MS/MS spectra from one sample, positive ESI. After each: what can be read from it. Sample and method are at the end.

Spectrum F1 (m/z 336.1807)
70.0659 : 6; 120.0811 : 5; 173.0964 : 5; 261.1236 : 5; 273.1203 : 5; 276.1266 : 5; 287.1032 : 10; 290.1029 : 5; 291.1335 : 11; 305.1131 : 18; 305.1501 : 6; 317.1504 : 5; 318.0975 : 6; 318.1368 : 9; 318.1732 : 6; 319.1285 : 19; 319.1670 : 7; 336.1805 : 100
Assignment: By mass alone: 120.0811 C8H10N+, 70.0659 C4H8N+. It comes off at 3.8 min.

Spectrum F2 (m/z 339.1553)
70.0660 : 8 (C4H8N+); 124.0754 : 8 (C7H10NO+); 136.0758 : 19 (C8H10NO+); 137.0600 : 9 (C8H9O2+); 173.0960 : 7 (C12H13O+); 179.0701 : 17 (C10H11O3+); 196.0965 : 13 (C10H14NO3+); 261.1231 : 8; 262.1074 : 8 (C14H16NO4+); 276.1234 : 8 (C15H18NO4+); 279.1334 : 10; 289.1195 : 11 (C15H17N2O4+); 304.1185 : 7 (C16H18NO5+); 307.1284 : 34; 321.1056 : 12; 321.1437 : 27; 322.1323 : 20; 339.1562 : 100 (C16H23N2O6+ precursor)
Assignment: C16H23N2O6+; most likely C16H22N2O6 as [M+H]+. No structure assigned. It comes off at 3.8 min.

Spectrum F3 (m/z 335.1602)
70.0659 : 4 (C4H8N+); 85.0289 : 4 (C4H5O2+); 95.0498 : 4 (C6H7O+); 120.0809 : 6 (C8H10N+); 122.0602 : 4 (C7H8NO+); 136.0758 : 4 (C8H10NO+); 246.1137 : 5 (C14H16NO3+); 275.1026 : 6 (C14H15N2O4+); 275.1378 : 5; 289.1169 : 7; 291.1342 : 5 (C15H19N2O4+); 303.1345 : 12 (C16H19N2O4+); 307.1274 : 3; 317.1123 : 13; 317.1495 : 15 (C17H21N2O4+); 318.0995 : 4; 318.1355 : 8 (C17H20NO5+); 335.1608 : 100 (C17H23N2O5+ precursor)
Assignment: Tentative composition C17H23N2O5+. It comes off at 3.8 min.

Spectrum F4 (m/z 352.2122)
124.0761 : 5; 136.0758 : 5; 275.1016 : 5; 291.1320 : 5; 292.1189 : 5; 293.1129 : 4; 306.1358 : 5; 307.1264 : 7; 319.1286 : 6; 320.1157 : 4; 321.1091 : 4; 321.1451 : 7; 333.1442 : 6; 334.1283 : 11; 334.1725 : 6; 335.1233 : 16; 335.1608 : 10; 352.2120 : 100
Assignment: Tentative composition C19H30NO5+. Another ion of the same compound would help confirm this. It comes off at 3.8 min.

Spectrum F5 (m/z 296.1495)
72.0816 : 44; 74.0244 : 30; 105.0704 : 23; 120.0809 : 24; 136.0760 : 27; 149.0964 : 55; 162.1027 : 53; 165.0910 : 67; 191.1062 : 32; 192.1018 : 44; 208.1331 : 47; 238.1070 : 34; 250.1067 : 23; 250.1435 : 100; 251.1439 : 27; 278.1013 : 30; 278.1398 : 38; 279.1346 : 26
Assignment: Precursor loses H2O to 278.1398, CH2O2 to 250.1435. By mass alone: 162.1027 C9H12N3+, 149.0964 C10H13O+, 136.0760 C8H10NO+, 120.0809 C8H10N+, 105.0704 C8H9+, 74.0244 C2H4NO2+, 72.0816 C4H10N+. It comes off at 3.8 min.

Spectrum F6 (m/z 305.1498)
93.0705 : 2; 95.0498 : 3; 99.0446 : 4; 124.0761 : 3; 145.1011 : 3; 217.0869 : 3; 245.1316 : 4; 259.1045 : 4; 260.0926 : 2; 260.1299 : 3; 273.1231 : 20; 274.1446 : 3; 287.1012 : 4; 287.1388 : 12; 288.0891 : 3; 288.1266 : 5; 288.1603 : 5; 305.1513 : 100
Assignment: C16H21N2O4+; most likely C16H20N2O4 as [M+H]+. No structure assigned. It comes off at 3.8 min.

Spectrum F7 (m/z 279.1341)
124.0760 : 6 (C7H10NO+); 149.0235 : 7 (C8H5O3+); 202.0852 : 6; 203.1190 : 6 (C12H15N2O+); 219.1147 : 5; 220.0974 : 7 (C12H14NO3+); 230.0807 : 8; 233.1319 : 7; 234.1118 : 10; 247.1082 : 27 (C13H15N2O3+); 247.1432 : 10; 248.0910 : 13; 260.1278 : 6; 261.1239 : 22 (C14H17N2O3+); 261.1601 : 7; 262.1060 : 16; 262.1441 : 6; 279.1351 : 100 (C14H19N2O4+ precursor)
Assignment: C14H19N2O4+; most likely C14H18N2O4 as [M+H]+. No structure assigned. A better scan would help confirm this. It comes off at 3.8 min.
Candidates for C14H18N2O4 [M+H]+, with the chance of each: alpha-ribazole, Cc1cc2ncn(C3OC(CO)C(O)C3O)c2cc1C (0.10); other (0.90)

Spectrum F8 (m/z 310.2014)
84.0451 : 9 (C4H6NO+); 88.0400 : 62 (C3H6NO2+); 99.0446 : 10 (C5H7O2+); 120.0811 : 18 (C8H10N+); 132.0807 : 10 (C9H10N+); 149.0963 : 14 (C10H13O+); 160.0751 : 8; 165.0909 : 16 (C10H13O2+); 166.0859 : 11 (C9H12NO2+); 192.1015 : 18 (C11H14NO2+); 208.1329 : 10 (C12H18NO2+); 250.1438 : 28 (C14H20NO3+); 252.1231 : 19 (C13H18NO4+); 291.1339 : 8; 292.1191 : 12; 293.1119 : 9; 293.1497 : 7; 310.2013 : 100 (C17H28NO4+ precursor)
Assignment: C17H28NO4+; most likely C17H27NO4 as [M+H]+. No structure assigned. It comes off at 3.8 min.

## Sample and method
Source given for the study: environmental samples
Preparation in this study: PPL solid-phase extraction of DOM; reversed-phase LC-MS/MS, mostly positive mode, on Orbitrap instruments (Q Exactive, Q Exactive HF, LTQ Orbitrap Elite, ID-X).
Extract: PPL solid-phase extraction
Material: algae extract 15% in marine DOM
Method: laboratory 12
Title: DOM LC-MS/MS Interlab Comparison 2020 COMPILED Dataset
